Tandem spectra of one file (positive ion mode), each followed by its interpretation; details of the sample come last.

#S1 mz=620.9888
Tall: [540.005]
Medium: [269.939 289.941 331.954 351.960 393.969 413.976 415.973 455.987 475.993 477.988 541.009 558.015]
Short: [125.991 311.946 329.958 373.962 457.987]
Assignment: Likely inorganic or metal-containing ion. Estimated probability 0.80. Retention 298 s.

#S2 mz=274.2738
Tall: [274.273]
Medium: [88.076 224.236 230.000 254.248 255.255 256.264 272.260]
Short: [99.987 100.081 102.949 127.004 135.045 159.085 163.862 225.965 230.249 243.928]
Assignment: Tentative composition C16H36NO2+. Retention 324 s.

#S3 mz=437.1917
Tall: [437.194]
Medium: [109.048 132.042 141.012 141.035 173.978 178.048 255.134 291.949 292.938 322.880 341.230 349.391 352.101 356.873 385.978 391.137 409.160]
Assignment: Tentative composition C24H30NaO6+. A better scan would help confirm this. Much of the strong signal is not assigned to this ion. Retention 350 s.

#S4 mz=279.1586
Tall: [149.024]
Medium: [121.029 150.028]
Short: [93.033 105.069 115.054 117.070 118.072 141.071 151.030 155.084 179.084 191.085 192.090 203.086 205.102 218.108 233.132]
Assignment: [M+H]+ of C16H22O4; a weak lead is Dibutyl phthalate, CCCCOC(=O)c1ccccc1C(=O)OCCCC or something close to it. Estimated probability 0.52. Retention 420 s.
Ranked candidates for C16H22O4 [M+H]+: Dibutyl phthalate, CCCCOC(=O)c1ccccc1C(=O)OCCCC: 0.52; Diisobutyl phthalate, CC(C)COC(=O)c1ccccc1C(=O)OCC(C)C: 0.15; MEHP, CCCCC(CC)COC(=O)c1ccccc1C(=O)O: 0.03; not listed: 0.30
Fragment ions: m/z 121.029 C7H5O2+; m/z 149.024 C8H5O3+

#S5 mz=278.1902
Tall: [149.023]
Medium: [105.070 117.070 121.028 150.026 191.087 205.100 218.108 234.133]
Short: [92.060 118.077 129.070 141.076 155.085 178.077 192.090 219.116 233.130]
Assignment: Ion formula C20H24N+; adduct and structure open. Much of the strong signal is not assigned to this ion. Retention 434 s.

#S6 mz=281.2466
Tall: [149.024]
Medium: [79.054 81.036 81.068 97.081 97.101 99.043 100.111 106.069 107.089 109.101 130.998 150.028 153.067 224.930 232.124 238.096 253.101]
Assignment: Tentative composition C18H33O2+. A better scan would help confirm this. Much of the strong signal is not assigned to this ion. Retention 449 s.

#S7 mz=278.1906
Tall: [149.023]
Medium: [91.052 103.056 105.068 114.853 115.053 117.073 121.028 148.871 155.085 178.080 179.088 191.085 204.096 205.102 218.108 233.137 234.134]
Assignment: Ion formula C20H24N+; adduct and structure open. Much of the strong signal is not assigned to this ion. Retention 466 s.

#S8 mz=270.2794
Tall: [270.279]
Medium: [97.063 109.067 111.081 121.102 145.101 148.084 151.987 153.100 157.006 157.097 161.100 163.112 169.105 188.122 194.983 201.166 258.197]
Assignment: Not annotated. Retention 483 s.

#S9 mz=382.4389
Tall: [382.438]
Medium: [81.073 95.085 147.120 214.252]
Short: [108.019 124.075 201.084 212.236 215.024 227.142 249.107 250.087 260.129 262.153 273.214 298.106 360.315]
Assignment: Tentative composition C26H56N+. A better scan would help confirm this. Retention 497 s.

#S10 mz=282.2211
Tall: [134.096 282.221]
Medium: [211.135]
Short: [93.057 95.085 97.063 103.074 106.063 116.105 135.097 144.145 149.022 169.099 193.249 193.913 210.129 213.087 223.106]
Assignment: [M+H]+ of C20H27N; best candidate, uncertain: DBDPA, CC(C)(C)c1ccc(Nc2ccc(C(C)(C)C)cc2)cc1. Likely class: Benzene and substituted derivatives. Estimated probability 0.52. Retention 499 s.
Ranked candidates for C20H27N [M+H]+: DBDPA, CC(C)(C)c1ccc(Nc2ccc(C(C)(C)C)cc2)cc1: 0.52; N-phenyl-4-(2,4,4-trimethylpentan-2-yl)aniline, CC(C)(C)CC(C)(C)c1ccc(Nc2ccccc2)cc1: 0.17; not listed: 0.31
Fragment ions: m/z 95.085 C7H11+; m/z 134.096 C9H12N+; m/z 210.129 C15H16N+ (C5H12 lost); m/z 282.221 C20H28N+ (precursor)

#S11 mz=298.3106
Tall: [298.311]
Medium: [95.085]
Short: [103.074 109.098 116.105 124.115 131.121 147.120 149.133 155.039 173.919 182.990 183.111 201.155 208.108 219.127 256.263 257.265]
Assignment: Tentative composition C19H40NO+. Retention 523 s.

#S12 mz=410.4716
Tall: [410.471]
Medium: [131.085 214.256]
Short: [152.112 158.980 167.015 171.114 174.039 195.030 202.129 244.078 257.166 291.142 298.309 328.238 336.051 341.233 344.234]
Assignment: Tentative composition C28H60N+. Retention 529 s.

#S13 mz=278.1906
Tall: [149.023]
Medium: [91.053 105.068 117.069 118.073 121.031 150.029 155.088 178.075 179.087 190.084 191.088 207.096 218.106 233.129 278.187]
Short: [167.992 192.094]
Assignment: Ion formula C20H24N+; adduct and structure open. Much of the strong signal is not assigned to this ion. Retention 530 s.

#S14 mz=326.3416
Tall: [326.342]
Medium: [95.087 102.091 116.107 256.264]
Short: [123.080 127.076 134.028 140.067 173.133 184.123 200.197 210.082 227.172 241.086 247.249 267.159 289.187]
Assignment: Tentative composition C21H44NO+. Retention 540 s.

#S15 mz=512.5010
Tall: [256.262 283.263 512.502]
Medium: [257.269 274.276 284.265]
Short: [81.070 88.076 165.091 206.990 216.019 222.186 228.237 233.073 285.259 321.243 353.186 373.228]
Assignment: Ion formula C32H66NO3+; adduct and structure open. A better scan would help confirm this. Estimated probability 0.94. Retention 545 s.
Fragment ions: m/z 81.070 C6H9+; m/z 88.076 C4H10NO+; m/z 222.186 C14H24NO+; m/z 256.262 C16H34NO+; m/z 274.276 C16H36NO2+; m/z 283.263 C18H35O2+; m/z 512.502 C32H66NO3+ (precursor)

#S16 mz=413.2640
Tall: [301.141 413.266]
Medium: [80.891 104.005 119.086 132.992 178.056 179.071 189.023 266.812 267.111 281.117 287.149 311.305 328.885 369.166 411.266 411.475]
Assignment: Tentative composition C24H38NaO4+. A better scan would help confirm this. Much of the strong signal is not assigned to this ion. Retention 551 s.

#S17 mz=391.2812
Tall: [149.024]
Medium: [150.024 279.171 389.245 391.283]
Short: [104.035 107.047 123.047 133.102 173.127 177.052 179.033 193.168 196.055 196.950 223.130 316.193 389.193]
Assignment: Likely formula C24H38O4 ([M+H]+, ion C24H39O4+). A better scan would help confirm this. Estimated probability 0.78. Retention 554 s.
Ranked candidates for C24H38O4 [M+H]+: 2-hexadecoxycarbonylbenzoic acid, CCCCCCCCCCCCCCCCOC(=O)c1ccccc1C(=O)O: 0.04; Dioctyl Phthalate, CCCCCCCCOC(=O)c1ccccc1C(=O)OCCCCCCCC: 0.04; 2-O-octan-3-yl 1-O-octyl benzene-1,2-dicarboxylate, CCCCCCCCOC(=O)c1ccccc1C(=O)OC(CC)CCCCC: 0.03; not listed: 0.89
Fragment ions: m/z 133.102 C10H13+; m/z 149.024 C8H5O3+; m/z 179.033 C9H7O4+; m/z 391.283 C24H39O4+ (precursor)

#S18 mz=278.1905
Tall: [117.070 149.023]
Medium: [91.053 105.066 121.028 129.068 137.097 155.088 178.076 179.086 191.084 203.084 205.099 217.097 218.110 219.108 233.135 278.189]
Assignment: Ion formula C20H24N+; adduct and structure open. A better scan would help confirm this. Much of the strong signal is not assigned to this ion. Retention 562 s.

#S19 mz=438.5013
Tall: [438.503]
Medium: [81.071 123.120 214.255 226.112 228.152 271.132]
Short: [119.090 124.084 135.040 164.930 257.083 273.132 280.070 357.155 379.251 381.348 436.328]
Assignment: Tentative composition C30H64N+. A better scan would help confirm this. Retention 564 s.

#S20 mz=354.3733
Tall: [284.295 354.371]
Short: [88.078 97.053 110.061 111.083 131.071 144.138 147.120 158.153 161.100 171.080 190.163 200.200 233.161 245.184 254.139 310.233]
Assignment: Likely formula C23H47NO ([M+H]+, ion C23H48NO+). Retention 571 s.

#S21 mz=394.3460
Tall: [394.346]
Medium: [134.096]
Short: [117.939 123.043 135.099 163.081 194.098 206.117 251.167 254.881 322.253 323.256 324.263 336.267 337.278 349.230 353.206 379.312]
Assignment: [M+H]+ of C28H43N; a weak lead is DODPA, CC(C)(C)CC(C)(C)c1ccc(Nc2ccc(C(C)(C)CC(C)(C)C)cc2)cc1 or something close to it. A better scan would help confirm this. Estimated probability 0.54. Retention 591 s.
Ranked candidates for C28H43N [M+H]+: DODPA, CC(C)(C)CC(C)(C)c1ccc(Nc2ccc(C(C)(C)CC(C)(C)C)cc2)cc1: 0.46; CCC(C)CC(C)(C)c1ccc(Nc2ccc(C(C)(C)CC(C)(C)C)cc2)cc1: 0.05; not listed: 0.49
Fragment ions: m/z 134.096 C9H12N+; m/z 322.253 C23H32N+ (C5H12 lost); m/z 336.267 C24H34N+ (C4H10 lost); m/z 394.346 C28H44N+ (precursor)

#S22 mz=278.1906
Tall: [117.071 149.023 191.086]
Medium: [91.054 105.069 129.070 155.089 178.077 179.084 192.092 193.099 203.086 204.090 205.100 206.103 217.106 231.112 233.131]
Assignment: Ion formula C20H24N+; adduct and structure open. Much of the strong signal is not assigned to this ion. Retention 594 s.

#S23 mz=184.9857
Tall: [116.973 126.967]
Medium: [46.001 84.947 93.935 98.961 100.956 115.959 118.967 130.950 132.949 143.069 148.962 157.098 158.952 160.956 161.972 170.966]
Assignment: Likely inorganic or metal-containing ion. Estimated probability 0.80. Retention 680 s.

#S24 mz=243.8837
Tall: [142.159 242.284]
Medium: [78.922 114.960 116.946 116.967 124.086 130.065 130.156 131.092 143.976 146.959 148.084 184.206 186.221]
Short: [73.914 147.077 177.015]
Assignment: No annotation. Retention 691 s.

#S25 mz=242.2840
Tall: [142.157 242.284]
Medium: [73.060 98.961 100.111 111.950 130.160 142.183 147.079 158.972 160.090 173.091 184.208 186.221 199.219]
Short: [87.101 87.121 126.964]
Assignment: Ion formula C16H36N+; adduct and structure open. Much of the strong signal is not assigned to this ion. Retention 766 s.

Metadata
MS platform: maXis
Run details: run type: blank; method: C18 reverse phase, positive ESI LC-MS/MS
Tags: Metabolomics
MassIVE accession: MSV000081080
